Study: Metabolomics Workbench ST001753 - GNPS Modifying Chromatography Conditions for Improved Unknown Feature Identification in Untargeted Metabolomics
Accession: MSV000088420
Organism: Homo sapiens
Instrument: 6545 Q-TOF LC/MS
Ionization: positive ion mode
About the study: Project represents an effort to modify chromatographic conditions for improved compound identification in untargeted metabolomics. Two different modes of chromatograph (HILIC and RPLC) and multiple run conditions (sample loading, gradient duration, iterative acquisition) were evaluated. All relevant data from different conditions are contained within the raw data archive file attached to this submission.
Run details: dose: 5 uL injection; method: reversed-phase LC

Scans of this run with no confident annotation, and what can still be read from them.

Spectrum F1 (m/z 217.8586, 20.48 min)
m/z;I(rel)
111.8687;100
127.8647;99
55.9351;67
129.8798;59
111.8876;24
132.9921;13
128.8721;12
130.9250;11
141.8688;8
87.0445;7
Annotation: Likely inorganic or metal-containing ion. Estimated probability 0.80.

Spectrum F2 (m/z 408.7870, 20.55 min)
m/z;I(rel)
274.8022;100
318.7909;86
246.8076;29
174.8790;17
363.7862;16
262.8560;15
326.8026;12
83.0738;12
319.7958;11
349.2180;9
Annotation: Likely inorganic or metal-containing ion. Estimated probability 0.80.

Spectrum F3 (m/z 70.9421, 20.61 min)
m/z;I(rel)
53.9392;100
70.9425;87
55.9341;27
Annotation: Likely inorganic or metal-containing ion. Estimated probability 0.80.

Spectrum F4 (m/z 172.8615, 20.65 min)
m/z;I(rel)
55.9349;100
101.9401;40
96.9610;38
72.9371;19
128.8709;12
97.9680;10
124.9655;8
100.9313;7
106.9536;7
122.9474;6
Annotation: Likely inorganic or metal-containing ion. Estimated probability 0.80.

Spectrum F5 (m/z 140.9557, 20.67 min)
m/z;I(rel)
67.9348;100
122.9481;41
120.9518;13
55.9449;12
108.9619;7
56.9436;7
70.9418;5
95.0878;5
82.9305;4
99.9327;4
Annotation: Likely inorganic or metal-containing ion. Estimated probability 0.80.

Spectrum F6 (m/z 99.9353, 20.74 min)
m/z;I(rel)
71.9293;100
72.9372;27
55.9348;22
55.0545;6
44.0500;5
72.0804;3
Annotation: Likely inorganic or metal-containing ion. Estimated probability 0.80.

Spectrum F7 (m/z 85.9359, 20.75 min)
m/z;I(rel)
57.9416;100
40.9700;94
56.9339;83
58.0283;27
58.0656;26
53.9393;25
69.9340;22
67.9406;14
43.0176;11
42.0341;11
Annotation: Likely inorganic or metal-containing ion. Estimated probability 0.65.

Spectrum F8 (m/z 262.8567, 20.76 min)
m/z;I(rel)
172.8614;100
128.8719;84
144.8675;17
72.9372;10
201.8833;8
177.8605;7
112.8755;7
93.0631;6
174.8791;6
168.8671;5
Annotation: Likely inorganic or metal-containing ion. Estimated probability 0.80.
